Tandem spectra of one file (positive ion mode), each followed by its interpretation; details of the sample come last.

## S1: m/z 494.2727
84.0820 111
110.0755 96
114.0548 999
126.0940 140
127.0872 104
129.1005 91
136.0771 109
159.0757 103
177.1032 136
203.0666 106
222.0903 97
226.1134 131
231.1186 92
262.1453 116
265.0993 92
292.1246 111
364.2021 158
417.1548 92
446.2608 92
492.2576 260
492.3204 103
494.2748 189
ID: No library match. No confident formula. Fragments with one fitting formula: 127.0872 C6H11N2O+, 114.0548 C5H8NO2+. Eluted at 181 s.

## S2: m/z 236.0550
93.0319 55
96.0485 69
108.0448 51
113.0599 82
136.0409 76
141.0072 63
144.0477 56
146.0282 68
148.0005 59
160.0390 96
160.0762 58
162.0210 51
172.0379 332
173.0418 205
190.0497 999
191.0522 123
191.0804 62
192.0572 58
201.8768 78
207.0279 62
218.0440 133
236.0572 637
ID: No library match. No confident formula. Mass differences fit H2O to 218.0440, CH2O2 to 190.0497. Fragments with one fitting formula: 113.0599 C6H9O2+, 108.0448 C6H6NO+. Eluted at 186 s.

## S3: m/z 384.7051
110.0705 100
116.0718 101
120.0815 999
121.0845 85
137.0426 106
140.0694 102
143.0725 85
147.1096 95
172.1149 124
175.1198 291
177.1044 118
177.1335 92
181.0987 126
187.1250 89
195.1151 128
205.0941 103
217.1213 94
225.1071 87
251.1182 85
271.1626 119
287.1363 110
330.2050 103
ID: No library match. No confident formula. Fragments with one fitting formula: 120.0815 C8H10N+. Possible markers: 120.0815 (phenylalanine immonium). Eluted at 197 s.

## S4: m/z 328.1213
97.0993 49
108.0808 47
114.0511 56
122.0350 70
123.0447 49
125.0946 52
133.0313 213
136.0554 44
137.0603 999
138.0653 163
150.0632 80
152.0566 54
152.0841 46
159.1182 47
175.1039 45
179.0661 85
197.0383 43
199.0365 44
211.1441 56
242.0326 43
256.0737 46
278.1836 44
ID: Best ion formula, uncertain: C15H22NO5S+. Confidence 0.84. Eluted at 202 s.
Annotated peaks: 137.0603 C8H9O2+; 133.0313 C5H9O2S+; 123.0447 C7H7O2+; 108.0808 C7H10N+

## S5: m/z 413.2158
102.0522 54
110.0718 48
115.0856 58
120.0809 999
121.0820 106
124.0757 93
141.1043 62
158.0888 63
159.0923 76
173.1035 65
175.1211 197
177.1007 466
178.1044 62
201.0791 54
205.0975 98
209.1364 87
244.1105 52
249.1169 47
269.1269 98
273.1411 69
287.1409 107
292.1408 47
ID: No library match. No confident formula. Fragments with one fitting formula: 159.0923 C10H11N2+, 124.0757 C7H10NO+, 120.0809 C8H10N+. Possible markers: 120.0809 (phenylalanine immonium). Eluted at 203 s.

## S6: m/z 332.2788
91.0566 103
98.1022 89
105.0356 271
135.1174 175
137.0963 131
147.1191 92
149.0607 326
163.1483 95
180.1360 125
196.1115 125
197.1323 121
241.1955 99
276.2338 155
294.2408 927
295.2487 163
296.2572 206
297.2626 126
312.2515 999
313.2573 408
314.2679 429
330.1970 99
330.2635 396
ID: Best ion formula, uncertain: C18H38NO4+. Eluted at 229 s.

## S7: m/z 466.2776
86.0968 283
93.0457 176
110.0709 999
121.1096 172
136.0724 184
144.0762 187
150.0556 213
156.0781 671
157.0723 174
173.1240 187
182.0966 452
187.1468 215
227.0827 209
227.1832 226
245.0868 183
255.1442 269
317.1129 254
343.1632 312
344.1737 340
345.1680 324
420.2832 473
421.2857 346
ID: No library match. No confident formula. Fragments with one fitting formula: 144.0762 C5H10N3O2+, 110.0709 C5H8N3+, 86.0968 C5H12N+. Possible markers: 110.0709 (histidine immonium), 86.0968 (leucine or isoleucine immonium). Eluted at 230 s.

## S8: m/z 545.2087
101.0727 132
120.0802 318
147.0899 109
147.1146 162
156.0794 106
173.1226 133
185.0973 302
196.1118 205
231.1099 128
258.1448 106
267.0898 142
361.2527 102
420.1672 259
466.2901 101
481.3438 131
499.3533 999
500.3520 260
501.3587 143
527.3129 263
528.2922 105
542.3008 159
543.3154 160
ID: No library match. No confident formula. Fragments with one fitting formula: 120.0802 C8H10N+. Possible markers: 120.0802 (phenylalanine immonium). Eluted at 241 s.

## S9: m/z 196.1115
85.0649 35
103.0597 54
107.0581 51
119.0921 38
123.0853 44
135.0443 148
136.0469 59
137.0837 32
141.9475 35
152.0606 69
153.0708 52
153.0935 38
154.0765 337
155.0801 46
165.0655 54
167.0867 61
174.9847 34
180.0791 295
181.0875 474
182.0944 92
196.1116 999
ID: Best ion formula, uncertain: C14H14N+. The call may need more than this one scan. Eluted at 243 s.

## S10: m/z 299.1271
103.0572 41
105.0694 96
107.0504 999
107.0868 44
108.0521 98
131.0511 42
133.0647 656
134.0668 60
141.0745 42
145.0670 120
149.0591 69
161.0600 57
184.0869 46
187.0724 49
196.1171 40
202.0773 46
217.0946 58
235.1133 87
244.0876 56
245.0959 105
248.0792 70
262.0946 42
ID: Ion formula C18H19O4+; adduct and structure open. This scan alone may not settle the call. Eluted at 267 s.

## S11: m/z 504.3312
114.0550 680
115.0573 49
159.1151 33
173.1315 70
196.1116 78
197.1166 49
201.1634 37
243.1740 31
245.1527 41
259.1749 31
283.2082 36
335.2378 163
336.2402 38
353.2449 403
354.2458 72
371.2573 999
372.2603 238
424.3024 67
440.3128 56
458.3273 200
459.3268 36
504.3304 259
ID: Ion formula C29H46NO6+; adduct and structure open. This scan alone may not settle the call. Confidence 0.93. Eluted at 270 s.
Annotated peaks: 504.3304 C29H46NO6+ precursor; 458.3273 C28H44NO4+ (loss of CH2O2); 371.2573 C24H35O3+; 245.1527 C16H21O2+; 197.1166 C11H17O3+; 196.1116 C14H14N+; 114.0550 C5H8NO2+
Possible structures for C29H45NO6 [M+H]+ (probability): C#CCC(NC(=O)CCC(C)C1CCC2C3C(O)CC4CC(O)CCC4(C)C3CC(O)C12C)C(=O)O (12%); not listed (88%)

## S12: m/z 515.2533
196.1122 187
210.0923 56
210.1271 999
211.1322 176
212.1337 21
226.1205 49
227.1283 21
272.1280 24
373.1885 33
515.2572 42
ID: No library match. Candidate ion formulas, none certain: C31H35N2O5+ (74% of fragment height). Eluted at 271 s.

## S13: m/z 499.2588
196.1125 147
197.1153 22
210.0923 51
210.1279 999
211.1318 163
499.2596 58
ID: C31H35N2O4+; most likely C31H34N2O4 as [M+H]+. No structure assigned. Confidence 0.87. Eluted at 288 s.
Annotated peaks: 499.2596 C31H35N2O4+ precursor; 210.1279 C15H16N+; 210.0923 C14H12NO+; 196.1125 C14H14N+
Possible structures for C31H34N2O4 [M+H]+ (probability): CN(C)c1ccc(-c2ccc(CN(C(=O)C3CCCCC3)c3cccc(C=CC(=O)OO)c3)cc2)cc1 (in silico) (11%); COC(=O)C=Cc1cccc(N(Cc2ccc(-c3ccc(N(C)C)cc3)cc2)C(=O)C2CCOCC2)c1 (7%); not listed (82%)

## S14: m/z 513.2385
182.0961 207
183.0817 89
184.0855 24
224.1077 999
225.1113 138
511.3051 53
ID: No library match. Candidate ion formulas, none certain: C21H42N2O8PS+ (87% of fragment height). Eluted at 302 s.

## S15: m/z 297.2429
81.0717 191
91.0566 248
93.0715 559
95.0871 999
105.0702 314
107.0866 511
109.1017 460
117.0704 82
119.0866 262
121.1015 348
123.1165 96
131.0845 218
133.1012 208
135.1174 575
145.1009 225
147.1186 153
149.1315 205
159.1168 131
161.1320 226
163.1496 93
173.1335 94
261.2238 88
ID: Best ion formula, uncertain: C18H33O3+. Another ion of the same compound would help confirm this. Confidence 0.74. Eluted at 304 s.
Annotated peaks: 161.1320 C12H17+; 159.1168 C12H15+; 145.1009 C11H13+; 135.1174 C10H15+; 133.1012 C10H13+; 123.1165 C9H15+; 121.1015 C9H13+; 119.0866 C9H11+; 117.0704 C9H9+; 109.1017 C8H13+; 107.0866 C8H11+; 105.0702 C8H9+

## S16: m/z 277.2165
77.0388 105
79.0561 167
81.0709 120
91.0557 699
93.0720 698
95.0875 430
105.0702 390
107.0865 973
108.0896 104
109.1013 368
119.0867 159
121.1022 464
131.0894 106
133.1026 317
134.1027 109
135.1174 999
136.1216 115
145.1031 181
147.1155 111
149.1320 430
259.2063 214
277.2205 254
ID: Best ion formula, uncertain: C18H29O2+. Another ion of the same compound would help confirm this. Confidence 0.81. Eluted at 309 s.
Annotated peaks: 259.2063 C18H27O+ (loss of H2O); 149.1320 C11H17+; 135.1174 C10H15+; 121.1022 C9H13+; 109.1013 C8H13+; 107.0865 C8H11+; 105.0702 C8H9+; 77.0388 C6H5+

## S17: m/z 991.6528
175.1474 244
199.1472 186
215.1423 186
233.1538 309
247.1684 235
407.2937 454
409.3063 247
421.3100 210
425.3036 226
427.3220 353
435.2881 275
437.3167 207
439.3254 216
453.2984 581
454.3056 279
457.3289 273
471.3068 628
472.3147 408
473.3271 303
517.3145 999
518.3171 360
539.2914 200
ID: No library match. No confident formula. Eluted at 319 s.

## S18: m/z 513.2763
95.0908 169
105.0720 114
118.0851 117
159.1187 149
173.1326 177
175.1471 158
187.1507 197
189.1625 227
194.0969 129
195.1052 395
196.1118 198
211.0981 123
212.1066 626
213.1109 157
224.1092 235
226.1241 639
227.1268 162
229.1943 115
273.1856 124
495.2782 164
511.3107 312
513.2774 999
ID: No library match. No confident formula. Fragments with one fitting formula: 173.1326 C13H17+. Eluted at 322 s.

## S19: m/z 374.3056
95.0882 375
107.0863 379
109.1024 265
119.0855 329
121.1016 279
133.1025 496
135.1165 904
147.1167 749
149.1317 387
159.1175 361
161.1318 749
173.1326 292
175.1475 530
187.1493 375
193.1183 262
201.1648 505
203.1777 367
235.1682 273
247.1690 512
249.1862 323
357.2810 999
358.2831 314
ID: Ion formula C24H40NO2+; adduct and structure open. Class: Steroids and steroid derivatives. Confidence 0.98. Eluted at 330 s.
Annotated peaks: 249.1862 C16H25O2+; 247.1690 C16H23O2+; 235.1682 C15H23O2+; 201.1648 C15H21+; 175.1475 C13H19+; 173.1326 C13H17+; 161.1318 C12H17+; 159.1175 C12H15+; 149.1317 C11H17+; 147.1167 C11H15+; 135.1165 C10H15+; 121.1016 C9H13+; 119.0855 C9H11+; 107.0863 C8H11+

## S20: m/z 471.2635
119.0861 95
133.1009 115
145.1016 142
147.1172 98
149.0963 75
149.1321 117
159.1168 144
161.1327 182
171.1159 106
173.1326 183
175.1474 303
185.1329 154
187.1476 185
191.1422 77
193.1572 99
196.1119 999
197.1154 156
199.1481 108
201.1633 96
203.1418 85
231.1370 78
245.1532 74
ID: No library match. No confident formula. Fragments with one fitting formula: 173.1326 C13H17+, 161.1327 C12H17+, 159.1168 C12H15+, 149.1321 C11H17+, 149.0963 C10H13O+, 147.1172 C11H15+, 145.1016 C11H13+, 133.1009 C10H13+, 119.0861 C9H11+. Eluted at 340 s.

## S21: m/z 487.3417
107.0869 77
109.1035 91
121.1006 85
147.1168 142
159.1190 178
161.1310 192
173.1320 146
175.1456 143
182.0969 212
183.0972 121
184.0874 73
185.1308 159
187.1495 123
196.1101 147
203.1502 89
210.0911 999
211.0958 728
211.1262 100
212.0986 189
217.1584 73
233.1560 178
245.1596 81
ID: Ion formula C30H47O5+; adduct and structure open. Some main peaks are unassigned, so the spectrum may be mixed. Eluted at 344 s.

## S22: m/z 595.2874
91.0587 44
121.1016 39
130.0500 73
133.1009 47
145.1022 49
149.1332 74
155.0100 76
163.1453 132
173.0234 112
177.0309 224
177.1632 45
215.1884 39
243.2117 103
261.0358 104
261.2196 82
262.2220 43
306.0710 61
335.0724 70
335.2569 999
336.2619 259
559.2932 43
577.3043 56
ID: A weak lead: LPI 18:3, C27H47O12P, [M+H]+. Confidence 0.59. Eluted at 354 s.
Annotated peaks: 335.2569 C21H35O3+; 335.0724 C9H20O11P+; 261.0358 C6H14O9P+; 243.2117 C18H27+; 177.1632 C13H21+; 177.0309 C6H10O4P+; 155.0100 C3H8O5P+; 149.1332 C11H17+; 145.1022 C11H13+; 133.1009 C10H13+

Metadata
Sample origin: Mus musculus
Acquired on: impact
Sample: extract: methanol-water (1:1); health: healthy; method: C18 RP-UHPLC, Bruker Maxis Impact, positive ESI; material: caecum tissue
Project: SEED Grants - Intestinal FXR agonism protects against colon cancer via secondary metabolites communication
